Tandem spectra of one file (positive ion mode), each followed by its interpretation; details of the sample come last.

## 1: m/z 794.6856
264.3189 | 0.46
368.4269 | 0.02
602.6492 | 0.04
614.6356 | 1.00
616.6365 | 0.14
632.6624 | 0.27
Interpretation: Ion C48H92NO7+, likely [M+H-H2O]+ of C48H93NO8; structure open. Class: Sphingolipids. This scan alone may not settle the call. Confidence 0.92. Observed at 24.5 min.
Annotated peaks: 616.6365 C42H82NO+ (loss of C6H10O6)

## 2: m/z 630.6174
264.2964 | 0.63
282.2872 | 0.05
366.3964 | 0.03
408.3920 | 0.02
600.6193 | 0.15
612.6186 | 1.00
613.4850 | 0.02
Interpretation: Tentative composition C42H80NO2+. This scan alone may not settle the call. Much of the strong signal is not assigned to this ion. Observed at 24.5 min.

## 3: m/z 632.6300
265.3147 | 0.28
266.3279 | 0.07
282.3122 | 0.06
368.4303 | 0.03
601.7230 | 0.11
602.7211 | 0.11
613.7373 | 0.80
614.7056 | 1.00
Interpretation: Likely inorganic or metal-containing ion. Confidence 0.80. Observed at 24.5 min.

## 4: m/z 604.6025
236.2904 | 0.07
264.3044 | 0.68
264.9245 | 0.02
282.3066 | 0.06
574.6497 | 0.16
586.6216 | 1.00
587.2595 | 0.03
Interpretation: Tentative composition C40H78NO2+. This scan alone may not settle the call. Much of the strong signal is not assigned to this ion. Observed at 24.5 min.

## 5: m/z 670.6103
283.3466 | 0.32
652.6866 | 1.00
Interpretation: Composition C42H81NNaO3+; not identified further. Another ion of the same compound would help confirm this. Observed at 24.5 min.

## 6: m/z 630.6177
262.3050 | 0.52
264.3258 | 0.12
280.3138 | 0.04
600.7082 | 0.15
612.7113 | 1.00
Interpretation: Composition C42H80NO2+; not identified further. This scan alone may not settle the call. Much of the strong signal is not assigned to this ion. Observed at 24.6 min.

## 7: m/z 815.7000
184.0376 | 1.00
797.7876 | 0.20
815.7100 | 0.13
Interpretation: Tentative composition C47H96N2O6P+. Confidence 0.78. Observed at 24.6 min.
Annotated peaks: 184.0376 C4H11NO5P+

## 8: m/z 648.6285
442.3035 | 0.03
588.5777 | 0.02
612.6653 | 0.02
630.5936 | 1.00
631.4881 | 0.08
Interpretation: Tentative composition C42H82NO3+. This scan alone may not settle the call. Confidence 0.71. Observed at 24.6 min.
Annotated peaks: 630.5936 C42H78O3+•

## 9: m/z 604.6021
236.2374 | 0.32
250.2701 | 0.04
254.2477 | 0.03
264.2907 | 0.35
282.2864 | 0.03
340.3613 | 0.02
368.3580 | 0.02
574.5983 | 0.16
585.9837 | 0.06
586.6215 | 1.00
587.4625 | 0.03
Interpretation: Composition C40H78NO2+; not identified further. This scan alone may not settle the call. Much of the strong signal is not assigned to this ion. Observed at 24.7 min.

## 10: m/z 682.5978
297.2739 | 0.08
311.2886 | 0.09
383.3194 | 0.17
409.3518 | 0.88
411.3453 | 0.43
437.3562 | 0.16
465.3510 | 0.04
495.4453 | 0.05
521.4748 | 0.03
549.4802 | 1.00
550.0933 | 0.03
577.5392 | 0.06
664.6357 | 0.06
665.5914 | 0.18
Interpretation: Composition C41H80NO6+; not identified further. This scan alone may not settle the call. Observed at 24.7 min.

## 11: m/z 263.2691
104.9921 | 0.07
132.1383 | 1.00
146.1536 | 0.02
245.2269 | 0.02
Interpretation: Tentative composition C14H35N2O2+. Confidence 0.74. Observed at 24.7 min.
Annotated peaks: 132.1383 C7H18NO+ (loss of C7H17NO)

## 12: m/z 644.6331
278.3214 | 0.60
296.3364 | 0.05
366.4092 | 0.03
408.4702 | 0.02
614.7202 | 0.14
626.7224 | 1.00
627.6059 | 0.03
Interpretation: Composition C43H82NO2+; not identified further. This scan alone may not settle the call. Much of the strong signal is not assigned to this ion. Observed at 24.7 min.

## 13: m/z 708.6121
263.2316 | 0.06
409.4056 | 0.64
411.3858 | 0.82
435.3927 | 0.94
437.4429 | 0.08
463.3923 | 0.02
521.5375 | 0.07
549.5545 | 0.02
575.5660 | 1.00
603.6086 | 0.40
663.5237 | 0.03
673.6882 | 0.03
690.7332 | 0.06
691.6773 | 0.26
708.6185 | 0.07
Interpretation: Composition C43H82NO6+; not identified further. This scan alone may not settle the call. Confidence 0.98. Observed at 24.8 min.
Annotated peaks: 409.4056 C27H53O2+; 603.6086 C41H79O2+ (loss of C2H3NO4); 708.6185 precursor

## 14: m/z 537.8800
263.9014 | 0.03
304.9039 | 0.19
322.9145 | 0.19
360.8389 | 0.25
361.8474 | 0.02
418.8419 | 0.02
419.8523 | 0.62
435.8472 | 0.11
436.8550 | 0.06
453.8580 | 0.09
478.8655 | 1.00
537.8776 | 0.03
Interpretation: Likely inorganic or metal-containing ion. Confidence 0.80. Observed at 24.8 min.

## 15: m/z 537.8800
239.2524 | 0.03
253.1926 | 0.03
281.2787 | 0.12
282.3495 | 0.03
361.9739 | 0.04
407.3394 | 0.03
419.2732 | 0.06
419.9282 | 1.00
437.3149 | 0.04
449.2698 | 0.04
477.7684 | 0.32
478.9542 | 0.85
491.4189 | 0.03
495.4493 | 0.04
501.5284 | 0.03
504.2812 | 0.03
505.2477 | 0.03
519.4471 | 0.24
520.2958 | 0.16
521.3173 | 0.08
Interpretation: Likely inorganic or metal-containing ion. This scan alone may not settle the call. Confidence 0.78. Observed at 24.9 min.

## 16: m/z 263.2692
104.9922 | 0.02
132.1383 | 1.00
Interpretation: Tentative composition C14H35N2O2+. Confidence 0.74. Observed at 24.9 min.
Annotated peaks: 132.1383 C7H18NO+ (loss of C7H17NO)

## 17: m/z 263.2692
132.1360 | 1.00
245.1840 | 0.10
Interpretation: Tentative composition C14H35N2O2+. This scan alone may not settle the call. Much of the strong signal is not assigned to this ion. Observed at 24.9 min.

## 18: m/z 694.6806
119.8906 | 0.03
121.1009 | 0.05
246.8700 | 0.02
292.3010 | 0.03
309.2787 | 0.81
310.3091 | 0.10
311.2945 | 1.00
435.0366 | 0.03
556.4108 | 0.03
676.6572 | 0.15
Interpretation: Ranked ion formulas (unconfirmed): C43H88N3O3+ 0.74. If right, neutral C43H87N3O3, [M+H]+. Under C43H88N3O3+: fragments: 311.2945 C20H39O2+, 310.3091 C20H40NO+, 309.2787 C20H37O2+, 121.1009 C9H13+. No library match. Observed at 25.0 min.

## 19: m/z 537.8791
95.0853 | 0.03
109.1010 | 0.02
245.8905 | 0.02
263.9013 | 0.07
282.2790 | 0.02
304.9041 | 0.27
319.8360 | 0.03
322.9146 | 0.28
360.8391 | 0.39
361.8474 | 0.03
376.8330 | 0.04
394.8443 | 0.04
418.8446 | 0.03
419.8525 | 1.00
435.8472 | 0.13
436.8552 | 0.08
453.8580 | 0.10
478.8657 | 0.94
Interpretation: Likely inorganic or metal-containing ion. Confidence 0.80. Observed at 25.0 min.

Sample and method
Organism: Homo sapiens
Mass spectrometer: LTQ Velos ETD
Clinical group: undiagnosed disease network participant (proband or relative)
Method: LC-MS/MS lipidomics, positive mode
Material: blood plasma
Title: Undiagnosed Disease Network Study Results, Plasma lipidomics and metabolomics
